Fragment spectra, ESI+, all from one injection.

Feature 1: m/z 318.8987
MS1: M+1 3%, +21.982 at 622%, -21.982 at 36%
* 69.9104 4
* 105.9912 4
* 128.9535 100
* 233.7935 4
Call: Likely inorganic or metal-containing ion. Observed at 1541 s. Energy setting: 35.

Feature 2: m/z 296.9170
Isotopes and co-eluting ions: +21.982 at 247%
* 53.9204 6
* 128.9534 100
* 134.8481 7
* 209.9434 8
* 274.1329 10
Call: Likely inorganic or metal-containing ion. Observed at 1565 s. Energy setting: 35.

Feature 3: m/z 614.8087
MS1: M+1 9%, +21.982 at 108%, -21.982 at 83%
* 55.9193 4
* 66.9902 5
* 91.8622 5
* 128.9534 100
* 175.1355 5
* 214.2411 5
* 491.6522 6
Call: Likely inorganic or metal-containing ion. Observed at 1643 s. Energy setting: 35.

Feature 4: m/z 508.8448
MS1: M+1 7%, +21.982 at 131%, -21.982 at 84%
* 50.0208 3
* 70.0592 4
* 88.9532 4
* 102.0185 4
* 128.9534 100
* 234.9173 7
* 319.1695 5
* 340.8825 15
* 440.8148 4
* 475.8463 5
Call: Likely inorganic or metal-containing ion. Observed at 1644 s. Energy setting: 35.

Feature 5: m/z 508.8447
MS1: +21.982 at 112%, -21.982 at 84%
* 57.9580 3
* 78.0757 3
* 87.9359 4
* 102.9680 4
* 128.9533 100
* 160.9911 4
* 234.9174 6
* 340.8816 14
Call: Likely inorganic or metal-containing ion. Observed at 1667 s. Energy setting: 35.

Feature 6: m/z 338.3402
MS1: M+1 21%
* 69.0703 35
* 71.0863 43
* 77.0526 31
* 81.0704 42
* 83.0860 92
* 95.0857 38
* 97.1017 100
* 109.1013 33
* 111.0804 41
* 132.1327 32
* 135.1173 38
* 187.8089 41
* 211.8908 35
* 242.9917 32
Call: Composition C22H44NO+; not identified further. A better scan would help confirm this. Observed at 1667 s. Energy setting: 35.
Peak formulas, by exact mass: 135.1173 C10H15+; 111.0804 C7H11O+; 109.1013 C8H13+; 97.1017 C7H13+; 95.0857 C7H11+; 83.0860 C6H11+; 81.0704 C6H9+; 71.0863 C5H11+; 69.0703 C5H9+

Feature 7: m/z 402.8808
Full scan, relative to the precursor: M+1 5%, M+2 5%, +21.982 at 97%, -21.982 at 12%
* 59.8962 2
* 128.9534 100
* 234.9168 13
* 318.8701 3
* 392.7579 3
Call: Likely inorganic or metal-containing ion. Observed at 1670 s. Energy setting: 35.

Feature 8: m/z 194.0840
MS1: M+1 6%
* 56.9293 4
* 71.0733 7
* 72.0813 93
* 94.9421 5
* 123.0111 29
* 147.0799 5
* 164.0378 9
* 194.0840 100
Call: Ion formula probably C7H16NO3S+. Observed at 1671 s. Energy setting: 35.
Peak formulas, by exact mass: 194.0840 C7H16NO3S+ precursor; 164.0378 C5H10NO3S+ (C2H6 lost); 123.0111 C3H7O3S+ (C4H9N lost); 72.0813 C4H10N+

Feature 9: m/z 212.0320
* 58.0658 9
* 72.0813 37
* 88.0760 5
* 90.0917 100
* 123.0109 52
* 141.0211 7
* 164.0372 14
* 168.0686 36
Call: Fragments with one fitting formula: 88.0760 C4H10NO+, 72.0813 C4H10N+, 58.0658 C3H8N+. No formula scored well. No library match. The spectrum may be mixed. Observed at 1677 s. Energy setting: 35.

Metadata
Organism: Mus musculus
Acquired on: Thermo Q Exactive Orbitrap
Study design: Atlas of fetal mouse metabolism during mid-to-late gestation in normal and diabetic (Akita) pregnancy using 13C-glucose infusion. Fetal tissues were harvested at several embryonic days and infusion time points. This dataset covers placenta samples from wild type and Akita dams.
This injection: genotype: wild type; method: HILIC, polarity switching, 13C-glucose tracing; material: placenta; chromatography: HILIC; SeQuant ZIC-HILIC (150 x 2.1mm,5um)
Project: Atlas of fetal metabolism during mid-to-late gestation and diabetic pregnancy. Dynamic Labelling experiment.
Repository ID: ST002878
